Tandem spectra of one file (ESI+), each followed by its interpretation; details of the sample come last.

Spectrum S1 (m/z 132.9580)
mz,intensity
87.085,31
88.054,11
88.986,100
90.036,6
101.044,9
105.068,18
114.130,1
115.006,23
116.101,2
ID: Likely inorganic or metal-containing ion. This scan alone may not settle the call. Elutes at 356 s.

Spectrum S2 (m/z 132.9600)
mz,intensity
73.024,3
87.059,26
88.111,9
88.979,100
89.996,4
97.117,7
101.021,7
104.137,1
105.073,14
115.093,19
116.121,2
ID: Likely inorganic or metal-containing ion. This scan alone may not settle the call. Elutes at 361 s.

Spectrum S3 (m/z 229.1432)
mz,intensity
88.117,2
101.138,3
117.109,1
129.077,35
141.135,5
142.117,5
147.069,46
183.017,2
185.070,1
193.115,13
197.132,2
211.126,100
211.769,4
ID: Ion formula probably C12H21O4+. Some main peaks are unassigned, so the spectrum may be mixed. Elutes at 361 s.

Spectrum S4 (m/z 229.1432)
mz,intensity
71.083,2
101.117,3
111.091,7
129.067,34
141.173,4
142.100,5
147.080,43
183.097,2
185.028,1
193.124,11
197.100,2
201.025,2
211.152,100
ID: Ion formula probably C12H21O4+. This scan alone may not settle the call. Some main peaks are unassigned, so the spectrum may be mixed. Elutes at 359 s.

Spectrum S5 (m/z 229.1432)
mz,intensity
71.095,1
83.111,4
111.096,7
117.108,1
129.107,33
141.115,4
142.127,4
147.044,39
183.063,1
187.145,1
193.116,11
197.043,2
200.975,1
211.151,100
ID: Ion formula probably C12H21O4+. This scan alone may not settle the call. Some main peaks are unassigned, so the spectrum may be mixed. Elutes at 360 s.

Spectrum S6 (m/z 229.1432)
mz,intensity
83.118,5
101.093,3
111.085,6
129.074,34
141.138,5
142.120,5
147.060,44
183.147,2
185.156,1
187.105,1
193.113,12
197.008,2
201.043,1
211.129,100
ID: Ion formula probably C12H21O4+. This scan alone may not settle the call. Elutes at 363 s.

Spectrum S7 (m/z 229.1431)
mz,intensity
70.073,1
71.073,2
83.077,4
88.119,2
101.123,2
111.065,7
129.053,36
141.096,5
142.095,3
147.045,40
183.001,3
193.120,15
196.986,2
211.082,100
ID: Ion formula probably C12H21O4+. This scan alone may not settle the call. Some main peaks are unassigned, so the spectrum may be mixed. Elutes at 353 s.

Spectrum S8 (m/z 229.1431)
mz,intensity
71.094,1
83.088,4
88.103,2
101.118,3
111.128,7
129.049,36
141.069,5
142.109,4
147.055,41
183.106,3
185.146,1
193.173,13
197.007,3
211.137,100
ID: Ion formula probably C12H21O4+. This scan alone may not settle the call. Elutes at 362 s.

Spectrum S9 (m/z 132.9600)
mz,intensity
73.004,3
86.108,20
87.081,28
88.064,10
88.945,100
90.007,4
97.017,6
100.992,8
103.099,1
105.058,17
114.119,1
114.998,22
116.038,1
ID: Likely inorganic or metal-containing ion. This scan alone may not settle the call. Elutes at 358 s.

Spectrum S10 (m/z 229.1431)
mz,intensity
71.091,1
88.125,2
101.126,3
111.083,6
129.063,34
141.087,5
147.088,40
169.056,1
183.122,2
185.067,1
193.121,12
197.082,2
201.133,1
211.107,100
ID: Ion formula probably C12H21O4+. This scan alone may not settle the call. Some main peaks are unassigned, so the spectrum may be mixed. Elutes at 358 s.

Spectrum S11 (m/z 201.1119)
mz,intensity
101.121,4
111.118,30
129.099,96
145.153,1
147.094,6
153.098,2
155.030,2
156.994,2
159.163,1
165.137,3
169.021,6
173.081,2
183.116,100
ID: Ion formula probably C10H17O4+. This scan alone may not settle the call. Some main peaks are unassigned, so the spectrum may be mixed. Elutes at 363 s.

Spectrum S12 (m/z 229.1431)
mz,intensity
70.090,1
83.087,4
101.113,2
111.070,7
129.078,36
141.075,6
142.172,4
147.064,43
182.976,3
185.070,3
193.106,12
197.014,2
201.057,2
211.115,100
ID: Ion formula probably C12H21O4+. This scan alone may not settle the call. Some main peaks are unassigned, so the spectrum may be mixed. Elutes at 348 s.

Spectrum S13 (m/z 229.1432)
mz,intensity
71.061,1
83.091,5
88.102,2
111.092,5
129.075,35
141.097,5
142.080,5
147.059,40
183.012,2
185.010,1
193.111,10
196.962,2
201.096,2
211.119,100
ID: Composition C12H21O4+; not identified further. This scan alone may not settle the call. Some main peaks are unassigned, so the spectrum may be mixed. Elutes at 354 s.

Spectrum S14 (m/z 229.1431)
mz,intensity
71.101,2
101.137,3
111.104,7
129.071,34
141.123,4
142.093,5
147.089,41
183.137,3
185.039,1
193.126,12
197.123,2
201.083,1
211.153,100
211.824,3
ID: Ion formula probably C12H21O4+. This scan alone may not settle the call. Some main peaks are unassigned, so the spectrum may be mixed. Elutes at 356 s.

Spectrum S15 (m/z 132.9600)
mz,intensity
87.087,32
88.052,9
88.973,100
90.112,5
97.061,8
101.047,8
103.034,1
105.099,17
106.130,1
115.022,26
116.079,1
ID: Likely inorganic or metal-containing ion. This scan alone may not settle the call. Elutes at 350 s.

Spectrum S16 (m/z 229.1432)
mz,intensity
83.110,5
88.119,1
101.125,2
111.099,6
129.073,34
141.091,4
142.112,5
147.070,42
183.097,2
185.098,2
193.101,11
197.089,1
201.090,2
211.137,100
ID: Composition C12H21O4+; not identified further. This scan alone may not settle the call. Some main peaks are unassigned, so the spectrum may be mixed. Elutes at 357 s.

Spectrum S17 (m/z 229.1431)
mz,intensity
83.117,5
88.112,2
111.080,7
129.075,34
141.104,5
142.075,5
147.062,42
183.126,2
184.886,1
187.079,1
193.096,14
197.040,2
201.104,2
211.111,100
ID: Composition C12H21O4+; not identified further. This scan alone may not settle the call. Some main peaks are unassigned, so the spectrum may be mixed. Elutes at 350 s.

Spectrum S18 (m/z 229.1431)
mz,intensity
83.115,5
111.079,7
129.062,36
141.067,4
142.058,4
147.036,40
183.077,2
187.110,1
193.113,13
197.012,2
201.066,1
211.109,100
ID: Ion formula probably C12H21O4+. This scan alone may not settle the call. Some main peaks are unassigned, so the spectrum may be mixed. Elutes at 351 s.

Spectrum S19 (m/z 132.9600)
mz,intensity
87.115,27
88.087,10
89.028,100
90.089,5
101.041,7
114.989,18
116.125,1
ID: Likely inorganic or metal-containing ion. This scan alone may not settle the call. Elutes at 362 s.

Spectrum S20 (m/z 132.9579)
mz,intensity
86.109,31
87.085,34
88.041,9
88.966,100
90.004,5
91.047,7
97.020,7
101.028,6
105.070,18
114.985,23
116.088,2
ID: Likely inorganic or metal-containing ion. This scan alone may not settle the call. Elutes at 349 s.

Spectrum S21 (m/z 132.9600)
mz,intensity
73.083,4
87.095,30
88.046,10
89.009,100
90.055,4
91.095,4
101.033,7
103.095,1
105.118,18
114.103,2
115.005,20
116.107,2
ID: Likely inorganic or metal-containing ion. This scan alone may not settle the call. Elutes at 354 s.

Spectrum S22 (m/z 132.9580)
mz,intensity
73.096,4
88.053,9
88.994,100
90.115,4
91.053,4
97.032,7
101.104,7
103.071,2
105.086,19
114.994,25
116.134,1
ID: Likely inorganic or metal-containing ion. This scan alone may not settle the call. Elutes at 353 s.

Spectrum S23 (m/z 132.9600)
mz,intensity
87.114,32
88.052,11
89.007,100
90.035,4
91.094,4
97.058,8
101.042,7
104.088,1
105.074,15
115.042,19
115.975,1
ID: Likely inorganic or metal-containing ion. This scan alone may not settle the call. Elutes at 355 s.

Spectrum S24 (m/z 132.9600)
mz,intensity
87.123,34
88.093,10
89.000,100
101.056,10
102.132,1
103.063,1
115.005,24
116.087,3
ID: Likely inorganic or metal-containing ion. This scan alone may not settle the call. Elutes at 348 s.

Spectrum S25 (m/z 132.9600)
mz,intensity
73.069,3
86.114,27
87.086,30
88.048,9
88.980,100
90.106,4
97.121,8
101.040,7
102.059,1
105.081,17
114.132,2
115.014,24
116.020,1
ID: Likely inorganic or metal-containing ion. This scan alone may not settle the call. Elutes at 357 s.

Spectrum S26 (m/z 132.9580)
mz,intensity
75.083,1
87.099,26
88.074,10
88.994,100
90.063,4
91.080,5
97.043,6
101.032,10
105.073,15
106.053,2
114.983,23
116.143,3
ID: Likely inorganic or metal-containing ion. This scan alone may not settle the call. Elutes at 359 s.

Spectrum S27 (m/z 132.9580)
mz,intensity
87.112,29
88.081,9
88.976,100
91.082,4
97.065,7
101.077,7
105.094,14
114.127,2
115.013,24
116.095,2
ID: Likely inorganic or metal-containing ion. This scan alone may not settle the call. Elutes at 360 s.

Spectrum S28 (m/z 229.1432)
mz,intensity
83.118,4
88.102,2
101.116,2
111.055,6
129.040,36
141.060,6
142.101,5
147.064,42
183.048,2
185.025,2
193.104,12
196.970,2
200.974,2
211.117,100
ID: Composition C12H21O4+; not identified further. This scan alone may not settle the call. Some main peaks are unassigned, so the spectrum may be mixed. Elutes at 352 s.

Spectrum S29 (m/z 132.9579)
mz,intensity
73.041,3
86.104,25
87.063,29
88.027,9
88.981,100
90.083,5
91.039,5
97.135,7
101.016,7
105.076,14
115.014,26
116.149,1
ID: Likely inorganic or metal-containing ion. This scan alone may not settle the call. Elutes at 351 s.

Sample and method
MS platform: LTQ Orbitrap Velos (Thermo Scientific)
Study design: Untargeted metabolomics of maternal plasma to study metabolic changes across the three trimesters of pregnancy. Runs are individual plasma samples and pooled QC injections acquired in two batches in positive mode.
This injection: run type: pooled QC
Title: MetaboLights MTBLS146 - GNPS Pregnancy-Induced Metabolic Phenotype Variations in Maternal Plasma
Tags: Homo sapiens
